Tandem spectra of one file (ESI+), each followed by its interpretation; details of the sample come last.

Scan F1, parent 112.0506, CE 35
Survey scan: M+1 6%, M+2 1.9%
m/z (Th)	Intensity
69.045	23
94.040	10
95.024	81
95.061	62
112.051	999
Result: Losses from the precursor: NH3 to 95.024, H2O to 94.040, HNCO to 69.045. Likely Cytosine, N=c1ccnc(O)[nH]1 (C4H5N3O, [M+H]+). Likely class: Diazines. It comes off at 323 s.
Ranked candidates for C4H5N3O [M+H]+: Cytosine, N=c1ccnc(O)[nH]1, p=0.78; none of these, p=0.22

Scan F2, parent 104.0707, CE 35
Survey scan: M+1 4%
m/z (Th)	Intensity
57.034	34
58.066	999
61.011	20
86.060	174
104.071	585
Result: Losses from the precursor: H2O to 86.060, CH2O2 to 58.066. Main product ions: 86.060 C4H8NO+, 58.066 C3H8N+. Likely 3-aminoisobutanoic acid, CC(CN)C(=O)O (C4H9NO2, [M+H]+). It comes off at 326 s.
Ranked candidates for C4H9NO2 [M+H]+: 3-aminoisobutanoic acid, CC(CN)C(=O)O, p=0.70; none of these, p=0.30

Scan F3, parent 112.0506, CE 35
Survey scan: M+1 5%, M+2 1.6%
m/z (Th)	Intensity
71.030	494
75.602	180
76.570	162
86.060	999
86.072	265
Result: Composition C4H6N3O+; not identified further. A better scan would help confirm this. Much of the strong signal is not assigned to this ion. It comes off at 326 s.

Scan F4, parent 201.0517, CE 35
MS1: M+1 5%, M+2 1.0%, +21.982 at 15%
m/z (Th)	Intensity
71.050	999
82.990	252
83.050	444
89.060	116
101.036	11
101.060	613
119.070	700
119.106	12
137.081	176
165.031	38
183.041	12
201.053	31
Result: Fragment formulas: 119.070 C5H11O3+, 71.050 C4H7O+. Likely OCC(CO)(CO)COP(O)O (C5H13O6P, [M+H]+). It comes off at 326 s.
Ranked candidates for C5H13O6P [M+H]+: OCC(CO)(CO)COP(O)O, p=0.72; none of these, p=0.28

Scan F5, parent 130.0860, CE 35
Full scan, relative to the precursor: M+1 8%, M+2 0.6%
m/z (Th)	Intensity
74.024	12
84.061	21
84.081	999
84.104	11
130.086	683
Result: Losses from the precursor: CH2O2 to 84.081. Likely formula C6H11NO2 ([M+H]+, ion C6H12NO2+). It comes off at 329 s.
Ranked candidates for C6H11NO2 [M+H]+: cycloleucine, NC1(C(=O)O)CCCC1, p=0.11; Pipecolic acid, O=C(O)C1CCCCN1, p=0.04; none of these, p=0.85

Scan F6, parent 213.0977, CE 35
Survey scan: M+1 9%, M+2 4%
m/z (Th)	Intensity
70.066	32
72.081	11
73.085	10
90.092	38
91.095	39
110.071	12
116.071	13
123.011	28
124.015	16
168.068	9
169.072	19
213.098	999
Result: Composition C7H18NO4S+; not identified further. The selected precursor is its M+1 isotope peak. It comes off at 335 s.

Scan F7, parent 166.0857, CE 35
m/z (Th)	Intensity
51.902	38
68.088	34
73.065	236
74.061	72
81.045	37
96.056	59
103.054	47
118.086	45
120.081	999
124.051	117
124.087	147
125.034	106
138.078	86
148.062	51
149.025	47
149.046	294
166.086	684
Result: Losses from the precursor: CH2O2 to 120.081. Assigned ions: 120.081 C8H10N+, 103.054 C8H7+, 74.061 C3H8NO+, 73.065 C4H9O+. Likely formula C9H11NO2 ([M+H]+, ion C9H12NO2+). The spectrum may be mixed. It comes off at 338 s.
Ranked candidates for C9H11NO2 [M+H]+: Phenylalanine, NC(Cc1ccccc1)C(=O)O, p=0.14; 2,3,5,6-tetrahydro-1H-indole-2-carboxylic acid, O=C(O)C1CC2=CCCC=C2N1, p=0.04; 2,3,4,5-tetrahydro-1H-indole-2-carboxylic acid, O=C(O)C1CC2=C(C=CCC2)N1, p=0.03; none of these, p=0.79

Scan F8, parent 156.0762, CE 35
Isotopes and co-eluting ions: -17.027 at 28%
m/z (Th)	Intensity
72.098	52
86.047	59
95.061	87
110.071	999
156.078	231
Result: Losses from the precursor: CH2O2 to 110.071. Main product ions: 110.071 C5H8N3+, 95.061 C5H7N2+. Likely formula C6H9N3O2 ([M+H]+, ion C6H10N3O2+). It comes off at 342 s.
Ranked candidates for C6H9N3O2 [M+H]+: histidine, NC(Cc1c[nH]cn1)C(=O)O, p=0.38; Cc1ncc(N)n1CC(=O)O (in silico), p=0.04; 3-(1-Pyrazolyl)-alanine, NC(Cn1cccn1)C(=O)O, p=0.03; none of these, p=0.55

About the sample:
Organism: Mus musculus
Instrument: Thermo Q Exactive Orbitrap
This injection: time: embryonic day 15; material: fetal brain; genotype: wild type dam; health: normal pregnancy (euglycemic); treatment: 13C-glucose infusion of dam for 3 hours; chromatography: HILIC; SeQuant ZIC-HILIC (150 x 2.1mm,5um)
Study: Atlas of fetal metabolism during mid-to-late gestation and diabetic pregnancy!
